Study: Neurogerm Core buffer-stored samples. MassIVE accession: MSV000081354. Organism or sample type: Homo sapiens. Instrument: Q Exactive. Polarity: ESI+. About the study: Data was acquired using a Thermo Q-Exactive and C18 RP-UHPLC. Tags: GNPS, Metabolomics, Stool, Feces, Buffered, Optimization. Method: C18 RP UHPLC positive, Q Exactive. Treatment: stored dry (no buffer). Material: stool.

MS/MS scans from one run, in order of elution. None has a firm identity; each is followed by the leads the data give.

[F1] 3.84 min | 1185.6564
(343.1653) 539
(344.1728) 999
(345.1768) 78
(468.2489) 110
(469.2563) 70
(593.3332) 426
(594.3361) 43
Likely formula C33H44N4O6 ([2M+H]+, ion C66H89N8O12+). Likely class: Tetrapyrroles and derivatives. Another ion of the same compound would help confirm this. Estimated probability 0.82.
Assigned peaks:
  344.1728 C17H22N5O3+

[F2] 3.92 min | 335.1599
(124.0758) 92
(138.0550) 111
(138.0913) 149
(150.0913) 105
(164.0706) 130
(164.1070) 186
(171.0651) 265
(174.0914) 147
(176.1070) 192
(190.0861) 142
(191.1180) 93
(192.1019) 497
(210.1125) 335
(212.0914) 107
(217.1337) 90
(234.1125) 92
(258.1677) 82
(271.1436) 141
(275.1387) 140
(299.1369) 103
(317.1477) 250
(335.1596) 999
Best ion formula, uncertain: C17H23N2O5+. Estimated probability 0.68.
Assigned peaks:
  335.1596 C17H23N2O5+ precursor
  317.1477 C17H21N2O4+ (H2O lost)
  275.1387 C15H19N2O3+ (C2H4O2 lost)
  271.1436 C16H19N2O2+ (CH2O2 + H2O lost)
  234.1125 C13H16NO3+ (C4H7NO2 lost)
  217.1337 C13H17N2O+ (C4H6O4 lost)
  212.0914 C10H14NO4+ (C7H9NO lost)
  210.1125 C11H16NO3+ (C6H7NO2 lost)
  192.1019 C11H14NO2+ (C6H9NO3 lost)
  191.1180 C11H15N2O+ (C6H8O4 lost)
  190.0861 C11H12NO2+ (C6H11NO3 lost)
  176.1070 C11H14NO+ (C6H9NO4 lost)
  174.0914 C11H12NO+ (C6H11NO4 lost)
  171.0651 C8H11O4+ (C9H12N2O lost)
  164.1070 C10H14NO+ (C7H9NO4 lost)
  164.0706 C9H10NO2+ (C8H13NO3 lost)
  150.0913 C9H12NO+ (C8H11NO4 lost)
  138.0913 C8H12NO+ (C9H11NO4 lost)
  138.0550 C7H8NO2+ (C10H15NO3 lost)
  124.0758 C7H10NO+

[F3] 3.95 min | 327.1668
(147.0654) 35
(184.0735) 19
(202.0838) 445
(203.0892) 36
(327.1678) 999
Best ion formula, uncertain: C17H24N2NaO3+. Estimated probability 0.69.
Assigned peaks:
  327.1678 C17H24N2NaO3+ precursor
  202.0838 C10H13NNaO2+ (C7H11NO lost)
  184.0735 C10H11NNaO+ (C7H13NO2 lost)

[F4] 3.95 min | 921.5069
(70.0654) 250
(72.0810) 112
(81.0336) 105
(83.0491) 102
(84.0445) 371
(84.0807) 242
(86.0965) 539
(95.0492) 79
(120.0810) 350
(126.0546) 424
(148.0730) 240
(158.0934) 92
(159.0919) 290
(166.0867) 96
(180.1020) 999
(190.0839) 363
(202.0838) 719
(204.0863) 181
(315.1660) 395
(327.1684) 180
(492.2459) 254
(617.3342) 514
Low-mass fragments fit 159.0919 C10H11N2+, 120.0810 C8H10N+, 86.0965 C5H12N+, 84.0807 C5H10N+, 84.0445 C4H6NO+, 81.0336 C5H5O+, 72.0810 C4H10N+, 70.0654 C4H8N+. Commonly read as 159.0919 (tryptophan immonium), 120.0810 (phenylalanine immonium), 86.0965 (leucine or isoleucine immonium), though other structures fit.

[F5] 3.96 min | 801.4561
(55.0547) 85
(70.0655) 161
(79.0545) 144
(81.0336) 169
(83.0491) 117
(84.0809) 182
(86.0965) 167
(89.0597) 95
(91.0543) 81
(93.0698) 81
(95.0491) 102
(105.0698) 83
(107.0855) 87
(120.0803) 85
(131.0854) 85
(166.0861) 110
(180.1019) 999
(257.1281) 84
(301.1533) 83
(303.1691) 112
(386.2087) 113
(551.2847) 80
Low-mass fragments fit 131.0854 C10H11+, 120.0803 C8H10N+, 107.0855 C8H11+, 105.0698 C8H9+, 93.0698 C7H9+, 91.0543 C7H7+, 89.0597 C4H9O2+, 86.0965 C5H12N+, 84.0809 C5H10N+, 81.0336 C5H5O+, 79.0545 C6H7+, 70.0655 C4H8N+, 55.0547 C4H7+. Commonly read as 86.0965 (leucine or isoleucine immonium), 84.0809 (lysine or pipecolate immonium), 70.0655 (proline immonium), though other structures fit.

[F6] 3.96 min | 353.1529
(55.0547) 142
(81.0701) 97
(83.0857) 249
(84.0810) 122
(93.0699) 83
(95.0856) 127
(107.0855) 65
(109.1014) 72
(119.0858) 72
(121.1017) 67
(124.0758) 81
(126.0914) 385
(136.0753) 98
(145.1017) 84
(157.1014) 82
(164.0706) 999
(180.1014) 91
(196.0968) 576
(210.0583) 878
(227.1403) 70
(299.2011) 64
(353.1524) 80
Low-mass fragments fit 157.1014 C12H13+, 145.1017 C11H13+, 121.1017 C9H13+, 119.0858 C9H11+, 109.1014 C8H13+, 107.0855 C8H11+, 95.0856 C7H11+, 93.0699 C7H9+, 84.0810 C5H10N+, 83.0857 C6H11+, 81.0701 C6H9+, 55.0547 C4H7+. Formula candidates: C17H25N2O4S+ (100% of fragment height).

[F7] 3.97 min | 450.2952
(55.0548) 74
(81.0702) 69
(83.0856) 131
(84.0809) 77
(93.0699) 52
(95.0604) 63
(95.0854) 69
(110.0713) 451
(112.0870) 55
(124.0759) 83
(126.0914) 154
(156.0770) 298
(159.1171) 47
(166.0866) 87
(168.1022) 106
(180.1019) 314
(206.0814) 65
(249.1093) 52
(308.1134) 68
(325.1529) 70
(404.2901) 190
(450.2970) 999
Likely formula C24H39N3O5 ([M+H]+, ion C24H40N3O5+). Estimated probability 0.82.
Assigned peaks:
  450.2970 C24H40N3O5+ precursor
  404.2901 C23H38N3O3+ (CH2O2 lost)
  249.1093 C12H15N3O3+•
  206.0814 C11H12NO3+
  180.1019 C10H14NO2+
  168.1022 C9H14NO2+
  166.0866 C9H12NO2+
  159.1171 C12H15+
  156.0770 C6H10N3O2+
  126.0914 C7H12NO+
  124.0759 C7H10NO+
  112.0870 C5H10N3+
  110.0713 C5H8N3+
  95.0854 C7H11+
  95.0604 C5H7N2+
  93.0699 C7H9+
  84.0809 C5H10N+
  83.0856 C6H11+
  81.0702 C6H9+
  55.0548 C4H7+

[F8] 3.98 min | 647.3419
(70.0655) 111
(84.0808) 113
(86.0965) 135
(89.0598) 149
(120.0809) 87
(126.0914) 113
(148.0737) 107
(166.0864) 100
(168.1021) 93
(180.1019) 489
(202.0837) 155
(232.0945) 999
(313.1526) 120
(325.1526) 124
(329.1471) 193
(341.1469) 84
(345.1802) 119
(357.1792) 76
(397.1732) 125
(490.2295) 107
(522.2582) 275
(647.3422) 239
Likely formula C34H48N4O7 ([M+Na]+, ion C34H48N4NaO7+). A better scan would help confirm this. Estimated probability 0.71.
Assigned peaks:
  647.3422 C34H48N4NaO7+ precursor
  490.2295 C26H33N3NaO5+ (C8H15NO2 lost)
  232.0945 C11H15NNaO3+
  202.0837 C10H13NNaO2+
  180.1019 C10H14NO2+
  168.1021 C9H14NO2+
  166.0864 C9H12NO2+
  148.0737 C7H11NNaO+
  126.0914 C7H12NO+
  120.0809 C8H10N+
  86.0965 C5H12N+
  84.0808 C5H10N+
  70.0655 C4H8N+
